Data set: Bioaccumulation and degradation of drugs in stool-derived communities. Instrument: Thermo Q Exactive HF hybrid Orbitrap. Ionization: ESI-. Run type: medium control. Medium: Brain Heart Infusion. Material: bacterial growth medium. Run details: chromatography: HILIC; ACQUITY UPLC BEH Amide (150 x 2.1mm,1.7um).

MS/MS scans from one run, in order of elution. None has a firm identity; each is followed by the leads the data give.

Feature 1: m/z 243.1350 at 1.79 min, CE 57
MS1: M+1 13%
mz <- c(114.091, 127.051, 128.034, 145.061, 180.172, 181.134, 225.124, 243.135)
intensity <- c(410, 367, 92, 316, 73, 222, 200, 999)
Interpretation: [M-H]- of C11H20N2O4; a weak lead is isocaproylglutamine, CC(C)CCC(=O)NC(CCC(N)=O)C(=O)O or something close to it.
Possible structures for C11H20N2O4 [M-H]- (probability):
hexanoylglutamine, CCCCCC(=O)NC(CCC(N)=O)C(=O)O: 0.30
isocaproylglutamine, CC(C)CCC(=O)NC(CCC(N)=O)C(=O)O: 0.27
not listed: 0.43
Assigned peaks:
243.135 C11H19N2O4- precursor
225.124 C11H17N2O3- (H2O lost)
181.134 C10H17N2O- (CH2O3 lost)
145.061 C5H9N2O3- (C6H10O lost)
128.034 C5H6NO3-
127.051 C5H7N2O2-
114.091 C6H12NO-

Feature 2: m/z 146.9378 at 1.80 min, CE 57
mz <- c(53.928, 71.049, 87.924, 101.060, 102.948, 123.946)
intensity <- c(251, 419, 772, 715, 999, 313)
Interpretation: Probably not a sample metabolite as such: iron adduct ion, FeC2H3O4-. The spectrum may be mixed.

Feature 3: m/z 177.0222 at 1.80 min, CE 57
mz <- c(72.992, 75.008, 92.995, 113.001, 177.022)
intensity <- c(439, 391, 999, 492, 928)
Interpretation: The ion is C6H9O4S-. A better scan would help confirm this.

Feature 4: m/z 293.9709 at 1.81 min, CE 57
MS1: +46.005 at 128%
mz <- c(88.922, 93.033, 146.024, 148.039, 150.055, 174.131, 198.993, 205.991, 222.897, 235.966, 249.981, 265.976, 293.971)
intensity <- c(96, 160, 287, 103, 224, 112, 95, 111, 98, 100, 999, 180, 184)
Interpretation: Losses from the precursor: CO to 265.976, CO2 to 249.981. Formula: undetermined. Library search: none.

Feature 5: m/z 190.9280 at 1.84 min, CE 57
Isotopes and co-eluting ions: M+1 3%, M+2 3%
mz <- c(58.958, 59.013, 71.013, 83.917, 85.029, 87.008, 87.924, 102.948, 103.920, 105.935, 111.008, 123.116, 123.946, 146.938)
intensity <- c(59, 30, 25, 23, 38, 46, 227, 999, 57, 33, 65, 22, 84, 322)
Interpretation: Likely inorganic or metal-containing ion.

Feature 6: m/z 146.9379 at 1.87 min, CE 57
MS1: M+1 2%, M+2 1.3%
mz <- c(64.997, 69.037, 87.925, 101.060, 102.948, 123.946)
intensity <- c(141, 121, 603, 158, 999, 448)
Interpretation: Probably not a sample metabolite as such: iron adduct ion, FeC2H3O4-.

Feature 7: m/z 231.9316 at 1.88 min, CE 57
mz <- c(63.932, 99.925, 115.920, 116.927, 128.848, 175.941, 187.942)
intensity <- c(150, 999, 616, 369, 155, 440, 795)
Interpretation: Likely inorganic or metal-containing ion.

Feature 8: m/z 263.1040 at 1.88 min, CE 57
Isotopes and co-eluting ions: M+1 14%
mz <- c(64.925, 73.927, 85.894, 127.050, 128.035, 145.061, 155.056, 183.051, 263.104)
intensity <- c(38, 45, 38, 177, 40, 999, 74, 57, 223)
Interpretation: Likely Phenylacetylglutamine, NC(=O)CCC(NC(=O)Cc1ccccc1)C(=O)O (C13H16N2O4, [M-H]-).
Possible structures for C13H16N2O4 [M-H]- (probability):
Phenylacetylglutamine, NC(=O)CCC(NC(=O)Cc1ccccc1)C(=O)O: 0.80
not listed: 0.20
Assigned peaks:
263.104 C13H15N2O4- precursor
145.061 C5H9N2O3- (piece *NC(CCC(N)=O)C(=O)O)
127.050 C5H7N2O2-

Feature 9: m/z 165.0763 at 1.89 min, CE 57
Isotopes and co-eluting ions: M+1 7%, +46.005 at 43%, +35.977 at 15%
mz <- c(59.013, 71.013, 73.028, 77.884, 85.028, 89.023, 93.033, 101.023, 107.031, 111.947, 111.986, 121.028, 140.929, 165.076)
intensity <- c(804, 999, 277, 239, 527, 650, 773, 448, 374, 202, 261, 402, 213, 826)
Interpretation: [M-H]- of C6H14O5; best candidate, uncertain: Fucitol, CC(O)C(O)C(O)C(O)CO.
Possible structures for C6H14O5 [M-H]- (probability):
Fucitol, CC(O)C(O)C(O)C(O)CO: 0.69
not listed: 0.31
Assigned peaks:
165.076 C6H13O5- precursor
101.023 C4H5O3- (C2H8O2 lost)
93.033 C6H5O- (H8O4 lost)
89.023 C3H5O3- (C3H8O2 lost)
85.028 C4H5O2- (C2H8O3 lost)
73.028 C3H5O2- (C3H8O3 lost)
71.013 C3H3O2- (C3H10O3 lost)
59.013 C2H3O2-

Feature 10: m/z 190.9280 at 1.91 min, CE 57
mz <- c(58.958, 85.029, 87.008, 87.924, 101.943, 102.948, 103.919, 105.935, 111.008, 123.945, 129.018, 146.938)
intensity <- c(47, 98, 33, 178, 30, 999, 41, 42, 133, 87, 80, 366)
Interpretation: Likely inorganic or metal-containing ion.

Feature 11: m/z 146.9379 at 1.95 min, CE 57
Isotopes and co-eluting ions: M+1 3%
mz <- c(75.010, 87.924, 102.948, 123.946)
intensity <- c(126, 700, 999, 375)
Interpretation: Probably not a sample metabolite as such: iron adduct ion, FeC2H3O4-.

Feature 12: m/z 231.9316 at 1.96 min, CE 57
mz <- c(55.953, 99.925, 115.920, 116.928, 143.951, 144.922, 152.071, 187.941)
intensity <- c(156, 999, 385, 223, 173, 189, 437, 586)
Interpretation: Likely inorganic or metal-containing ion.

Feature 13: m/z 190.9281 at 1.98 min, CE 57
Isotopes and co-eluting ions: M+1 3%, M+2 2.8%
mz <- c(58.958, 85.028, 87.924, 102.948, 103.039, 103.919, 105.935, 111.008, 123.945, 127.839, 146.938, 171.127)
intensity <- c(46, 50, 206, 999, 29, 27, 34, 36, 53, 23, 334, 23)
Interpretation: Likely inorganic or metal-containing ion.

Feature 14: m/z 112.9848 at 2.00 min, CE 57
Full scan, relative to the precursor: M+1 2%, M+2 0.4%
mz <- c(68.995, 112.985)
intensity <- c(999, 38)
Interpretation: Likely Trifluoroacetic acid, O=C(O)C(F)(F)F (C2HF3O2, [M-H]-). A better scan would help confirm this.
Possible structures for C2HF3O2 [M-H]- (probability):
Trifluoroacetic acid, O=C(O)C(F)(F)F: 0.77
not listed: 0.23
Assigned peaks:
112.985 C2F3O2- precursor
68.995 CF3- (CO2 lost)

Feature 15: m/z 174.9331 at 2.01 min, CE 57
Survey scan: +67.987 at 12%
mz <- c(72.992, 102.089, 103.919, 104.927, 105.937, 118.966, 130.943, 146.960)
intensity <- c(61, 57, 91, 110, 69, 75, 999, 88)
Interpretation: Likely inorganic or metal-containing ion.
